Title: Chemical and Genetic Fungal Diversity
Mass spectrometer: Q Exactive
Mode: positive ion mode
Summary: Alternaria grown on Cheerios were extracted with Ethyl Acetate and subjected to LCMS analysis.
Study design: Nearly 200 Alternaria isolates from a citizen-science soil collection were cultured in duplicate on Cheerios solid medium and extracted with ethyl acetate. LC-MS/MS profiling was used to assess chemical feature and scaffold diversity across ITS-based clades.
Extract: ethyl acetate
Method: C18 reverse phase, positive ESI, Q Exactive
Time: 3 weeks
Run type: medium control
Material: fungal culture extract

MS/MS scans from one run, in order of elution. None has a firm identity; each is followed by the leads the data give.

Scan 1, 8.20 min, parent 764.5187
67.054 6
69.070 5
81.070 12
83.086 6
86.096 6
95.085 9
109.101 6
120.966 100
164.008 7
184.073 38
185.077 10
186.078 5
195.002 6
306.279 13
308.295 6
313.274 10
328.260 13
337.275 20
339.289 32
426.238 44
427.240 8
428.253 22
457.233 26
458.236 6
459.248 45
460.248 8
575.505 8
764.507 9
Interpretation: Tentative composition C41H76NNaO8P+. (p = 0.78).
Ranked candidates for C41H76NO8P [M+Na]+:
  LNAPE 18:1/N-18:2, CCCCCC=CCC=CCCCCCCCC(=O)NCCOP(=O)(O)OCC(O)COC(=O)CCCCCCCC=CCCCCCCCC 0.30
  other 0.70
Peak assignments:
  67.054 C5H7+
  69.070 C5H9+
  81.070 C6H9+
  83.086 C6H11+
  86.096 C5H12N+
  95.085 C7H11+
  109.101 C8H13+
  164.008 C2H8NNaO4P+
  195.002 C3H9NaO6P+
  306.279 C20H36NO+
  308.295 C20H38NO+
  313.274 C19H37O3+
  328.260 C20H35NNaO+
  337.275 C21H37O3+
  339.289 C21H39O3+
  426.238 C20H38NNaO5P+
  428.253 C20H40NNaO5P+
  459.248 C21H41NaO7P+

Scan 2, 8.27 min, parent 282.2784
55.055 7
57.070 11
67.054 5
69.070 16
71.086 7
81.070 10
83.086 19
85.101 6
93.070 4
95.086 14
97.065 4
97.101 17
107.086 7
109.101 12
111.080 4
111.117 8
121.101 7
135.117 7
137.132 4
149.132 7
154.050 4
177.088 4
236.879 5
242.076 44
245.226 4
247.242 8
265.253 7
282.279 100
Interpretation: Composition C18H36NO+; not identified further. Class: Fatty Acyls. (p = 0.99).
Peak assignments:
  55.055 C4H7+
  57.070 C4H9+
  67.054 C5H7+
  69.070 C5H9+
  71.086 C5H11+
  81.070 C6H9+
  83.086 C6H11+
  85.101 C6H13+
  93.070 C7H9+
  95.086 C7H11+
  97.065 C6H9O+
  97.101 C7H13+
  107.086 C8H11+
  109.101 C8H13+
  111.080 C7H11O+
  111.117 C8H15+
  121.101 C9H13+
  135.117 C10H15+
  137.132 C10H17+
  149.132 C11H17+
  247.242 C18H31+ loss of H2O + NH3
  265.253 C18H33O+ loss of NH3
  282.279 precursor

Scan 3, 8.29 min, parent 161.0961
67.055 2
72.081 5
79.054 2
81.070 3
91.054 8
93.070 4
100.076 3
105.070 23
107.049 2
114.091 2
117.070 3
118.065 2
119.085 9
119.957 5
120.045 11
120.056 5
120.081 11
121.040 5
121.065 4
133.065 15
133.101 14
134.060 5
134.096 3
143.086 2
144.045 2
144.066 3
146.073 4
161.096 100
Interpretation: Losses from the precursor: CO to 133.101, C2H4 to 133.065, C2H2O to 119.085. Low-mass fragments fit 143.086 C11H11+, 133.101 C10H13+, 121.065 C8H9O+, 120.081 C8H10N+, 120.056 C6H6N3+, 119.085 C9H11+, 118.065 C8H8N+, 117.070 C9H9+, 107.049 C7H7O+, 105.070 C8H9+, 93.070 C7H9+, 91.054 C7H7+, 81.070 C6H9+, 79.054 C6H7+, 67.055 C5H7+. Commonly read as 120.081 (phenylalanine immonium), 91.054 (benzyl or tropylium), though other structures fit.

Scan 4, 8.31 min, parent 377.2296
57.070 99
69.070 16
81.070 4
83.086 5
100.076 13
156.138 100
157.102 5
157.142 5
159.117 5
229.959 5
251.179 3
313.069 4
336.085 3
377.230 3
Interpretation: Tentative composition C20H34NaO5+. This ion alone may not settle the call. (p = 0.81).
Peak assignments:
  57.070 C4H9+
  69.070 C5H9+
  83.086 C6H11+
  157.102 C12H13+
  159.117 C12H15+
  377.230 precursor

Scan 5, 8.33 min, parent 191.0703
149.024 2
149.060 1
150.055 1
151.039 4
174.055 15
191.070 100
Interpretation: Tentative composition C11H11O3+. May be an in-source fragment.

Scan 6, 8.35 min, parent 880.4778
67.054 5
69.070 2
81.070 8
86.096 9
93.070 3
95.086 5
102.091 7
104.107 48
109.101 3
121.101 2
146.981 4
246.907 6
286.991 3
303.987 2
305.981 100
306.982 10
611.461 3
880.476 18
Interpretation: Low-mass fragments fit 104.107 C5H14NO+, 102.091 C5H12NO+, 95.086 C7H11+, 86.096 C5H12N+, 81.070 C6H9+, 67.054 C5H7+. Commonly read as 104.107 (choline), though other structures fit.

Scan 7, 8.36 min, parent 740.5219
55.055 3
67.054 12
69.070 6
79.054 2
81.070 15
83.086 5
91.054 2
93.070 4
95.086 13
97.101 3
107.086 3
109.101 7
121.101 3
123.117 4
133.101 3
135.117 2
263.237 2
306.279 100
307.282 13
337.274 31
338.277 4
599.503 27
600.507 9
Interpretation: Ion C41H75NO8P+, likely [M+H]+ of C41H74NO8P; structure open. Class: Glycerophospholipids. (p = 0.99).
Ranked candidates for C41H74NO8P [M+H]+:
  LNAPE 18:2/N-18:2, CCCCCC=CCC=CCCCCCCCC(=O)NCCOP(=O)(O)OCC(O)COC(=O)CCCCCCCC=CCC=CCCCCC 0.30
  other 0.70
Peak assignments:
  67.054 C5H7+
  69.070 C5H9+
  81.070 C6H9+
  83.086 C6H11+
  93.070 C7H9+
  95.086 C7H11+
  109.101 C8H13+
  123.117 C9H15+
  306.279 C20H36NO+
  337.274 C21H37O3+
  599.503 C39H67O4+

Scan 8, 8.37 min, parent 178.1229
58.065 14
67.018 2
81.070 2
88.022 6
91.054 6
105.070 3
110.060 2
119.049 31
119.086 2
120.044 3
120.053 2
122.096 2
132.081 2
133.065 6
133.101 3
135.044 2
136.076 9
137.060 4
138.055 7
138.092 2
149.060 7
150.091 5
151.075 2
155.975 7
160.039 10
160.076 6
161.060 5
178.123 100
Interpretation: Tentative composition C11H16NO+. (p = 0.81).
Peak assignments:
  58.065 C3H8N+
  67.018 C4H3O+
  81.070 C6H9+ loss of C5H7NO
  91.054 C7H7+ loss of C4H9NO
  105.070 C8H9+ loss of C3H7NO
  110.060 C6H8NO+ loss of C5H8
  119.049 C8H7O+ loss of C3H9N
  119.086 C9H11+ loss of C2H5NO
  120.044 C7H6NO+ loss of C4H10
  122.096 C8H12N+ loss of C3H4O
  132.081 C9H10N+ loss of C2H6O
  133.065 C9H9O+ loss of C2H7N
  133.101 C10H13+ loss of CH3NO
  136.076 C8H10NO+ loss of C3H6
  138.092 C8H12NO+ loss of C3H4
  150.091 C9H12NO+ loss of C2H4
  178.123 precursor

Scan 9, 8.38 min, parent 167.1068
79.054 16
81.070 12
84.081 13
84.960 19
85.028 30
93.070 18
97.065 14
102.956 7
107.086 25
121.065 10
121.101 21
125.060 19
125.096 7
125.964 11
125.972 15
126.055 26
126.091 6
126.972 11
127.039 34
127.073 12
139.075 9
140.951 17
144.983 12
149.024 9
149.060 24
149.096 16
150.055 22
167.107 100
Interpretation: Losses from the precursor: H2O to 149.096, C3H6 to 125.060, CH2O2 to 121.101, C2H4O2 to 107.086. Low-mass fragments fit 149.096 C10H13O+, 126.091 C7H12NO+, 125.096 C8H13O+, 125.060 C7H9O2+, 121.101 C9H13+, 121.065 C8H9O+, 107.086 C8H11+, 97.065 C6H9O+, 93.070 C7H9+, 85.028 C4H5O2+, 81.070 C6H9+, 79.054 C6H7+.

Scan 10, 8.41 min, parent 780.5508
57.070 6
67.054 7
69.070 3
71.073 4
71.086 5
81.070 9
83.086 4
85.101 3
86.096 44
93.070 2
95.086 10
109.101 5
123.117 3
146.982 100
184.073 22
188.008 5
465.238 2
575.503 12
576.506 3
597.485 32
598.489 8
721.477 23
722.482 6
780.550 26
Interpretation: Ion C42H80NNaO8P+, likely [M+Na]+ of C42H80NO8P; structure open. Class: Glycerophospholipids. (p = 0.89).
Peak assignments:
  57.070 C4H9+
  67.054 C5H7+
  71.086 C5H11+
  81.070 C6H9+
  86.096 C5H12N+
  95.086 C7H11+
  109.101 C8H13+
  146.982 C2H5NaO4P+
  188.008 C4H8NNaO4P+
  721.477 C39H71NaO8P+ loss of C3H9N
  780.550 precursor

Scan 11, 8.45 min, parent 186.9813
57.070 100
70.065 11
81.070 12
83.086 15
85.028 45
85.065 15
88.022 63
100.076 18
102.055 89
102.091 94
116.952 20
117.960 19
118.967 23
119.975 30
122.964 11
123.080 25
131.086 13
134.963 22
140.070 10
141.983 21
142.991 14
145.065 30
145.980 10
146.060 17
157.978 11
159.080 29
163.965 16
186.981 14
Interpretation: Losses from the precursor: CO2 to 142.991, CH2O2 + H2O to 122.964.

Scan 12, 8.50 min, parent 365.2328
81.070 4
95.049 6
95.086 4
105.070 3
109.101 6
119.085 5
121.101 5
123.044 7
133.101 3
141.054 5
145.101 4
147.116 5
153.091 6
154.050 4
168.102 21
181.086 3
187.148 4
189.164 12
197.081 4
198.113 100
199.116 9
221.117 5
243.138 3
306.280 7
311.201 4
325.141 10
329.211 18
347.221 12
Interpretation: Ion C21H33O5+, likely [M+H]+ of C21H32O5; structure open. Much of the strong signal is not assigned to this ion.

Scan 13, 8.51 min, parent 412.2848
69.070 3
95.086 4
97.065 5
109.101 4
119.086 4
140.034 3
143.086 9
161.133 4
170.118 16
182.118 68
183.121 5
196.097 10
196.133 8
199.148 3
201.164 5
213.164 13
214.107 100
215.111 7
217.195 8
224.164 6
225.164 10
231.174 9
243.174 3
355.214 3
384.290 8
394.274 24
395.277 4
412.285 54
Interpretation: Composition C26H38NO3+; not identified further. Class: Prenol lipids. (p = 0.99).
Peak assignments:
  95.086 C7H11+
  97.065 C6H9O+
  109.101 C8H13+
  119.086 C9H11+
  143.086 C11H11+
  170.118 C9H16NO2+
  182.118 C10H16NO2+
  196.097 C10H14NO3+
  196.133 C11H18NO2+
  201.164 C15H21+
  213.164 C16H21+
  217.195 C16H25+
  224.164 C13H22NO2+
  225.164 C17H21+
  231.174 C16H23O+
  384.290 C25H38NO2+ loss of CO
  394.274 C26H36NO2+ loss of H2O
  412.285 precursor

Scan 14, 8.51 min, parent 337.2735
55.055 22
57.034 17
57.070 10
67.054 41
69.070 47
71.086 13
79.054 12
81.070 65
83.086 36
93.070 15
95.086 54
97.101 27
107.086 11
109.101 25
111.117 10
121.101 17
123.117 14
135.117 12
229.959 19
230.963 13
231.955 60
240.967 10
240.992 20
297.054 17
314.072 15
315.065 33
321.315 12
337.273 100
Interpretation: Probably MG 18:2, C21H38O4, as [M+H-H2O]+. (p = 0.73).
Peak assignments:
  55.055 C4H7+
  57.034 C3H5O+
  57.070 C4H9+
  67.054 C5H7+
  69.070 C5H9+
  71.086 C5H11+
  79.054 C6H7+
  81.070 C6H9+
  83.086 C6H11+
  93.070 C7H9+
  95.086 C7H11+
  97.101 C7H13+
  107.086 C8H11+
  109.101 C8H13+
  111.117 C8H15+
  121.101 C9H13+
  123.117 C9H15+
  135.117 C10H15+
  337.273 precursor

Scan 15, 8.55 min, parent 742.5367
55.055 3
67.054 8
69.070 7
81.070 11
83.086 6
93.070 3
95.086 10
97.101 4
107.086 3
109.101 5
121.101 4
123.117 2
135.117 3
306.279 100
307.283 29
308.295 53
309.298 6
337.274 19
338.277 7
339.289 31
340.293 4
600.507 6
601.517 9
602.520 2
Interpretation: Tentatively LNAPE 18:1/N-18:2, CCCCCC=CCC=CCCCCCCCC(=O)NCCOP(=O)(O)OCC(O)COC(=O)CCCCCCCC=CCCCCCCCC or a related isomer (C41H76NO8P, [M+H]+). Class: Glycerophospholipids. (p = 0.56).
Ranked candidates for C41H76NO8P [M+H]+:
  LNAPE 18:1/N-18:2, CCCCCC=CCC=CCCCCCCCC(=O)NCCOP(=O)(O)OCC(O)COC(=O)CCCCCCCC=CCCCCCCCC 0.56
  other 0.44
Peak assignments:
  67.054 C5H7+
  69.070 C5H9+
  81.070 C6H9+
  83.086 C6H11+
  95.086 C7H11+
  97.101 C7H13+
  109.101 C8H13+
  306.279 C20H36NO+
  308.295 C20H38NO+
  337.274 C21H37O3+
  339.289 C21H39O3+
  601.517 C39H69O4+

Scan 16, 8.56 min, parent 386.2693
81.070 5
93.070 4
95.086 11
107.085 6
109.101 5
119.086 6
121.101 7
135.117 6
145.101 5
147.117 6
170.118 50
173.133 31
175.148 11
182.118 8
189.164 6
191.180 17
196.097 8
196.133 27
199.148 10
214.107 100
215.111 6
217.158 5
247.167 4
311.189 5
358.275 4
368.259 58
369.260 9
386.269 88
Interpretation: Ion C24H36NO3+, likely [M+H]+ of C24H35NO3; structure open. (p = 0.91).
Peak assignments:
  81.070 C6H9+
  93.070 C7H9+
  95.086 C7H11+
  107.085 C8H11+
  109.101 C8H13+
  119.086 C9H11+
  121.101 C9H13+
  135.117 C10H15+
  145.101 C11H13+
  147.117 C11H15+
  170.118 C9H16NO2+
  173.133 C13H17+
  175.148 C13H19+
  182.118 C10H16NO2+
  189.164 C14H21+
  191.180 C14H23+
  196.097 C10H14NO3+
  196.133 C11H18NO2+
  199.148 C15H19+
  217.158 C15H21O+
  358.275 C23H36NO2+ loss of CO
  368.259 C24H34NO2+ loss of H2O
  386.269 precursor

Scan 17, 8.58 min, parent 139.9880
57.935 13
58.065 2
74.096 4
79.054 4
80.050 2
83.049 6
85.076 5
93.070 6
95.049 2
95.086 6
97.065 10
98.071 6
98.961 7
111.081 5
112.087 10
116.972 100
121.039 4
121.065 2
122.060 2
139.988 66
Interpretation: Unassigned.

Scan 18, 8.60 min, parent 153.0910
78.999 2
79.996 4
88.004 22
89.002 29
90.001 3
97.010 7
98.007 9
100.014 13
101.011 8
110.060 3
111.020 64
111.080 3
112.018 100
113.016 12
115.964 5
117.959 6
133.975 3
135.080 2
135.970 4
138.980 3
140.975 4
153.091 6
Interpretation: Composition C9H13O2+; not identified further. This scan alone may not settle the call. Much of the strong signal is not assigned to this ion.

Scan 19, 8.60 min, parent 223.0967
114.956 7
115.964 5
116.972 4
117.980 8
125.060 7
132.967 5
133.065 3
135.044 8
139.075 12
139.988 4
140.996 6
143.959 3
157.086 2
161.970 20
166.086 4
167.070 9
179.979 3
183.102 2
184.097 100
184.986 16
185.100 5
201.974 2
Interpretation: Composition C12H15O4+; not identified further. This scan alone may not settle the call. Much of the strong signal is not assigned to this ion.
